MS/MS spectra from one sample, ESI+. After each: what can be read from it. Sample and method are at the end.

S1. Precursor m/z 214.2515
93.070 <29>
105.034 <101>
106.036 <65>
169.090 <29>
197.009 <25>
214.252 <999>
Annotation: Ion formula probably C14H32N+. A better scan would help confirm this. Retention 341 s.

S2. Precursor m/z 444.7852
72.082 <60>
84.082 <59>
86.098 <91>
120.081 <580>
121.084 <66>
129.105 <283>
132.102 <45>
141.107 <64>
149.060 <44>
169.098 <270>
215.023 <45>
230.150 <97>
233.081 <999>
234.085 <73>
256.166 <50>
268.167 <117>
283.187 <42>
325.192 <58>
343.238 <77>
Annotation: Small ions: 86.098 C5H12N+, 84.082 C5H10N+, 72.082 C4H10N+. Retention 232 s.

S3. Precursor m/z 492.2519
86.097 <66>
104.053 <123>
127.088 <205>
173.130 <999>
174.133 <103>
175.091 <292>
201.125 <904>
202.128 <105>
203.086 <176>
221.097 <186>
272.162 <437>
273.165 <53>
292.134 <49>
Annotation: Likely formula C20H37N5O7S ([M+H]+, ion C20H38N5O7S+). A better scan would help confirm this. Retention 165 s.
Fragment ions: 86.097 C5H12N+ | 104.053 C4H10NS+ | 127.088 C6H11N2O+ | 173.130 C8H17N2O2+ | 175.091 C7H15N2OS+ | 201.125 C9H17N2O3+ | 292.134 C11H22N3O4S+

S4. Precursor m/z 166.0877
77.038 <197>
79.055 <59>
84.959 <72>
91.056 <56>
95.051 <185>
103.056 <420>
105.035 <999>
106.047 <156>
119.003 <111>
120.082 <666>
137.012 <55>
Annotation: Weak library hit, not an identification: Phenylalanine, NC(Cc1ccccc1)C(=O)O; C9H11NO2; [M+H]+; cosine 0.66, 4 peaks. Tentative formulas, best first: C9H12NO2+, score 0.70. If right, neutral C9H11NO2, [M+H]+. Assuming C9H12NO2+: fragments: 120.082 C8H10N+, 105.035 C7H5O+, 103.056 C8H7+, 95.051 C6H7O+, 91.056 C7H7+, 79.055 C6H7+, 77.038 C6H5+. Losses from the precursor: CH2O2 to 120.082. Retention 201 s.

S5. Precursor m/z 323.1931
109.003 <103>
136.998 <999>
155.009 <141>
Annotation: Tentative formulas, best first: C17H27N2O4+, score 0.10. Retention 388 s.

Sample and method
Organism or sample type: Homo sapiens
Instrument: maXis
Study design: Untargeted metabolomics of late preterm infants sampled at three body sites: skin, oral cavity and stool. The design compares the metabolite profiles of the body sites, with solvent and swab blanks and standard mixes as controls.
Preparation in this study: Samples extracted with ethanol; C18 reversed-phase UPLC on a Bruker maXis Impact QTOF, positive polarity LC-MS/MS.
Method: C18 RP-UPLC maXis Impact positive mode
Clinical group: healthy late preterm infant
Material: oral cavity swab
